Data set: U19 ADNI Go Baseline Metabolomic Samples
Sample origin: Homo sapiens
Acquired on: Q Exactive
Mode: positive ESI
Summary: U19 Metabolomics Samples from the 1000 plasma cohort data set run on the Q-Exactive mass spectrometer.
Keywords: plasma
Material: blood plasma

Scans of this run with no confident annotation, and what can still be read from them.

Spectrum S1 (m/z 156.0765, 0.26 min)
strong (>30%): 110.071 [C5H8N3+ histidine immonium]
medium (5-30%): 69.045 [C3H5N2+ (loss of C3H5NO2)] 88.040 [C3H6NO2+ (loss of C3H4N2)] 95.061 [C5H7N2+ (loss of CH3NO2)] 111.055 [C5H7N2O+ (loss of CH3NO)] 111.075 156.076 [C6H10N3O2+ (precursor)]
weak (<5%): 74.931 83.061 84.960 93.045 106.992 111.069 125.002
ID: Likely histidine, NC(Cc1c[nH]cn1)C(=O)O (C6H9N3O2, [M+H]+). Class: Carboxylic acids and derivatives.
Possible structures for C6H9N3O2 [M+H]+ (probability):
- histidine, NC(Cc1c[nH]cn1)C(=O)O (0.79)
- something else (0.21)

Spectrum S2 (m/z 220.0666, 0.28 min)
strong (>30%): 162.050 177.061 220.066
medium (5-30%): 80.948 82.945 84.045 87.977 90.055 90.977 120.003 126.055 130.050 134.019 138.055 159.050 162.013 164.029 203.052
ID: Precursor loses HNCO to 177.061. No formula scored well. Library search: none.

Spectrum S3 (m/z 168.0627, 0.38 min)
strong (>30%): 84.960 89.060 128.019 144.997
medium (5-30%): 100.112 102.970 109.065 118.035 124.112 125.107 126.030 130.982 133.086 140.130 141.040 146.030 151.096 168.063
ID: Composition C6H11NNaO3+; not identified further. This ion alone may not settle the call. Some main peaks are unassigned, so the spectrum may be mixed.

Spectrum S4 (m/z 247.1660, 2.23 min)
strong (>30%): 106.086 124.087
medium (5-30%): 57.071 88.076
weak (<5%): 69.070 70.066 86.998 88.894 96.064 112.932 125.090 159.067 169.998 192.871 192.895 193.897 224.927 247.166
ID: Composition C12H19N6+; not identified further. A better scan would help confirm this. Some main peaks are unassigned, so the spectrum may be mixed.

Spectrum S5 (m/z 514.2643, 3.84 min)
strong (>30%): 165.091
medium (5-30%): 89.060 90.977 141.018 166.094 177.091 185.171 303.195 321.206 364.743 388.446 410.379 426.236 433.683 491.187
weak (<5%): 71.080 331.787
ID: Low-mass fragments fit 141.018 C6H5O4+. Ranked ion formulas (unconfirmed): C25H40NO10+ (score 0.38, explains 43%). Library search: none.

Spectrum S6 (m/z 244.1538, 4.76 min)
strong (>30%): 83.086 [C6H11+]
medium (5-30%): 55.019 [C3H3O+] 55.055 [C4H7+] 73.029 [C3H5O2+] 77.053 80.948 90.977 95.086 [C7H11+] 107.967 109.101 [C8H13+] 120.143 135.116 [C10H15+] 137.017 138.139 155.106 [C9H15O2+ (loss of C3H7NO2)] 226.180 235.936
ID: Tentatively 1,6-Bis(acryloyloxy)hexane, C=CC(=O)OCCCCCCOC(=O)C=C (C12H18O4, [M+NH4]+).
Possible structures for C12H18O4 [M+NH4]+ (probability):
- 1,6-Bis(acryloyloxy)hexane, C=CC(=O)OCCCCCCOC(=O)C=C (0.58)
- (3-methyl-5-prop-2-enoyloxypentyl) prop-2-enoate, C=CC(=O)OCCC(C)CCOC(=O)C=C (0.07)
- 2-prop-2-enoyloxyhexyl prop-2-enoate, C=CC(=O)OCC(CCCC)OC(=O)C=C (0.04)
- 5-prop-2-enoyloxyhexyl prop-2-enoate, C=CC(=O)OCCCCC(C)OC(=O)C=C (0.03)
- something else (0.28)

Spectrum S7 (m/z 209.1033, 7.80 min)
strong (>30%): 59.061 [C2H7N2+] 83.061 [C4H7N2+] 97.076 [C5H9N2+] 98.072 [C4H8N3+] 110.071 [C5H8N3+ (loss of C4H5NO2)] 111.092 [C6H11N2+ (loss of C3H2N2O2)] 112.087 [C5H10N3+ (loss of C4H3NO2)] 117.960 122.071 [C6H8N3+ (loss of C3H5NO2)] 123.092 [C7H11N2+ (loss of C2H2N2O2)] 124.087 [C6H10N3+ (loss of C3H3NO2)] 136.087 [C7H10N3+ (loss of C2H3NO2)] 138.102 [C7H12N3+ (loss of C2HNO2)] 150.102 [C8H12N3+ (loss of CHNO2)] 152.118 163.098 [C8H11N4+ (loss of CH2O2)] 164.082 [C8H10N3O+ (loss of CH3NO)] 165.113 [C8H13N4+ (loss of CO2)]
ID: Ion formula probably C9H13N4O2+.

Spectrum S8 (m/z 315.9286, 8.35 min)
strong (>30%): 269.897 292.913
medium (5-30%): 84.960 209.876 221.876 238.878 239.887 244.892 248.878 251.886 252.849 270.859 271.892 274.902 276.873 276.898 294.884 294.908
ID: Likely inorganic or metal-containing ion.

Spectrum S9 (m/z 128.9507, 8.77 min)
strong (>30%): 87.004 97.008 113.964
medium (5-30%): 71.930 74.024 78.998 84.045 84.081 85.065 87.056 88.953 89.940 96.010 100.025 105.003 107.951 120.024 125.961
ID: No formula scored well. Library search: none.
